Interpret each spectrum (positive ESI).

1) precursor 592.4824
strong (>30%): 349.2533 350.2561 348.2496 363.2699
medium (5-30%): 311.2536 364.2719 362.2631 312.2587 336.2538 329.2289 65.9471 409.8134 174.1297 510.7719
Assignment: Tentative composition C34H65NNaO5+. What was isolated is the M+2 isotope of that ion. Retention 13.8 min.

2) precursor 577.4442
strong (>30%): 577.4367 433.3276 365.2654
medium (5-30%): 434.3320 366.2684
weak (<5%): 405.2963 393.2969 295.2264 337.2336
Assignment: Ranked ion formulas (unconfirmed): C33H62NaO6+ 0.21. Retention 13.8 min.

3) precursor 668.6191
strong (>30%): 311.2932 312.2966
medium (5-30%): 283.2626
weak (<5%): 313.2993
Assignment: Tentative composition C41H82NO5+. Retention 13.8 min.
Fragment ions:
- 283.2626 = C18H35O2+
- 311.2932 = C20H39O2+

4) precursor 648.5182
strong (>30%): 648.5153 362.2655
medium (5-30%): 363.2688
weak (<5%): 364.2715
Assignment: Tentative composition C37H71NNaO6+. (p = 0.52). Retention 13.9 min.
Fragment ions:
- 362.2655 = C20H37NNaO3+
- 648.5153 = precursor

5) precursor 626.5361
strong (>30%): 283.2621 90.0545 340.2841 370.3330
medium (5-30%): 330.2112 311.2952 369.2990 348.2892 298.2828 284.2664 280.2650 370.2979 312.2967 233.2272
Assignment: Tentative composition C37H72NO6+. Retention 13.9 min.

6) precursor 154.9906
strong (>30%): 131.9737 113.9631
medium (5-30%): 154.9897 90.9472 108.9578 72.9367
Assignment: Reads as inorganic or metal-containing ion. (p = 0.80). Retention 14.0 min.

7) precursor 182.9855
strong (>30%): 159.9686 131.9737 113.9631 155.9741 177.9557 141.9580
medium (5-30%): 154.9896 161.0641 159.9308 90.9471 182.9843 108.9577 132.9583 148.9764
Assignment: Reads as inorganic or metal-containing ion. (p = 0.80). Retention 14.0 min.

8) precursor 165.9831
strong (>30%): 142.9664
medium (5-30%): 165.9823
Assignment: Reads as inorganic or metal-containing ion. (p = 0.80). Retention 14.0 min.

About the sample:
Source given for the study: environmental samples
Instrument: LTQ Orbitrap Elite
Preparation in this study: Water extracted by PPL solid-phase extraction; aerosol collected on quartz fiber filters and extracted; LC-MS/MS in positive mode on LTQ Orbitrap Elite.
Material: seawater or river water
Site: Tijuana River
Latitude and longitude as deposited: 32.55 N, 117.08 W
Setting: river water (Tijuana River)
Method: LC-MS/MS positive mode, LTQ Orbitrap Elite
Extract: PPL solid-phase extraction
Study: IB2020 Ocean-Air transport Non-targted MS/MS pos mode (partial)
